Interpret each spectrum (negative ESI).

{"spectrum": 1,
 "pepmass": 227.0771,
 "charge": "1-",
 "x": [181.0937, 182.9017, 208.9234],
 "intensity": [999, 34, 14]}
Best ion formula, uncertain: C7H15O8-. This scan alone may not settle the call. Much of the strong signal is not assigned to this ion. Retention 7.0 min. Collision energy 35.

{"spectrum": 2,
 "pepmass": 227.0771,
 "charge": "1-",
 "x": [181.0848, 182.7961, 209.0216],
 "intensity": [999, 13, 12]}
Best ion formula, uncertain: C7H15O8-. This scan alone may not settle the call. Much of the strong signal is not assigned to this ion. Retention 7.1 min. Collision energy 35.

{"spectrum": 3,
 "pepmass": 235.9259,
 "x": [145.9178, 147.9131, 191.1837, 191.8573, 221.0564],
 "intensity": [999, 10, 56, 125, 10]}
Reads as inorganic or metal-containing ion. (p = 0.65). Retention 7.1 min. Collision energy 35.

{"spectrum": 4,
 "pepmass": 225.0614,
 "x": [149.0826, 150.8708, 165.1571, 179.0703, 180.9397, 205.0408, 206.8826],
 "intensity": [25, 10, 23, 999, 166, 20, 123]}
Best ion formula, uncertain: C7H13O8-. This scan alone may not settle the call. Much of the strong signal is not assigned to this ion. Retention 7.2 min. Collision energy 35.

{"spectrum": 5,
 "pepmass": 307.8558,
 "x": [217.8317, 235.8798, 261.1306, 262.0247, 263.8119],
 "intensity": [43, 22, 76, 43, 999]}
Reads as inorganic or metal-containing ion. (p = 0.65). Retention 7.3 min. Collision energy 35.

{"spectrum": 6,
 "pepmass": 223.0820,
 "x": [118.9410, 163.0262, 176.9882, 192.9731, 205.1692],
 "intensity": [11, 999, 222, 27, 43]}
Best ion formula, uncertain: C8H15O7-. Another ion of the same compound would help confirm this. Retention 7.4 min. Collision energy 35.

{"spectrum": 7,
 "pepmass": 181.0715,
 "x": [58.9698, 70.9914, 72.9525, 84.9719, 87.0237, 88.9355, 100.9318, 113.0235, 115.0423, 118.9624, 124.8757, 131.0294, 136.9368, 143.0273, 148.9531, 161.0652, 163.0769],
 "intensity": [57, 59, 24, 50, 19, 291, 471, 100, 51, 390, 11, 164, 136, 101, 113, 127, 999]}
Best ion formula, uncertain: C6H13O6-. This scan alone may not settle the call. Much of the strong signal is not assigned to this ion. Retention 7.4 min. Collision energy 35.

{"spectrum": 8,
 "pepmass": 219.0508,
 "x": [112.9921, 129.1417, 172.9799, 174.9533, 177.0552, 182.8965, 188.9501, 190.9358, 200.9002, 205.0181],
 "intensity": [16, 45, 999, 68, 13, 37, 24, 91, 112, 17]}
Best ion formula, uncertain: C8H11O7-. This scan alone may not settle the call. Much of the strong signal is not assigned to this ion. Retention 7.4 min. Collision energy 35.

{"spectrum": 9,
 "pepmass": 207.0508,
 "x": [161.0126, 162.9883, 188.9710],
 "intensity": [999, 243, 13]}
The ion is C7H11O7-. Much of the strong signal is not assigned to this ion. Retention 7.5 min. Collision energy 35.

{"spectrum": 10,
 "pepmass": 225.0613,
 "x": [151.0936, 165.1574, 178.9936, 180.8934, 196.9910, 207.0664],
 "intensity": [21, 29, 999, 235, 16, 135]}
Best ion formula, uncertain: C7H13O8-. This scan alone may not settle the call. Much of the strong signal is not assigned to this ion. Retention 7.7 min. Collision energy 35.

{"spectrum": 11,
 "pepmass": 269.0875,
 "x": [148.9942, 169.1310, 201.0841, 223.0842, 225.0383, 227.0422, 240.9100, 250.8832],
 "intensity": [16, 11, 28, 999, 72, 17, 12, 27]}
Best ion formula, uncertain: C9H17O9-. Retention 7.7 min. Collision energy 35.

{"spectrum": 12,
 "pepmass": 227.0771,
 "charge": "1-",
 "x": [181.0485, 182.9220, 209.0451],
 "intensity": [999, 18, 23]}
Best ion formula, uncertain: C7H15O8-. This scan alone may not settle the call. Much of the strong signal is not assigned to this ion. Retention 7.7 min. Collision energy 35.

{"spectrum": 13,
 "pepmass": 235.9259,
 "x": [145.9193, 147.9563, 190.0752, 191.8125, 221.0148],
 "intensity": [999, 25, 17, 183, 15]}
Reads as inorganic or metal-containing ion. (p = 0.80). Retention 7.8 min. Collision energy 35.

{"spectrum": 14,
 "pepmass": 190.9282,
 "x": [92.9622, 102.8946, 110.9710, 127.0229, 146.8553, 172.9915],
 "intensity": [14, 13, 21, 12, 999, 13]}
Reads as inorganic or metal-containing ion. (p = 0.65). Retention 7.9 min. Collision energy 35.

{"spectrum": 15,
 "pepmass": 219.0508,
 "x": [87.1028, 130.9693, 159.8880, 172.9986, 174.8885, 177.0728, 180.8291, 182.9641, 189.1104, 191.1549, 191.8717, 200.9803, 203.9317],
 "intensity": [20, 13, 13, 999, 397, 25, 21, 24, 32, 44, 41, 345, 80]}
Best ion formula, uncertain: C8H11O7-. This scan alone may not settle the call. Much of the strong signal is not assigned to this ion. Retention 7.9 min. Collision energy 35.

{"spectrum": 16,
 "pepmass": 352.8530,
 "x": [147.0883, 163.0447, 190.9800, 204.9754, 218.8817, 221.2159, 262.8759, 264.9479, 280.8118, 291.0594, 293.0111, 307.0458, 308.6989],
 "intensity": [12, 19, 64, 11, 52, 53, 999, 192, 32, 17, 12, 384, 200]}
Reads as inorganic or metal-containing ion. (p = 0.65). Retention 7.9 min. Collision energy 35.

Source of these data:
Listed for the study as a whole: Petroselinum crispum, blank sample
Mass spectrometer: LTQ-FT (Thermo Fisher Scientific)
This injection: organism: Petroselinum crispum; tissue: shoot; treatment: cultivation shelf grown
Project: LC-MS analysis of parsley
Repository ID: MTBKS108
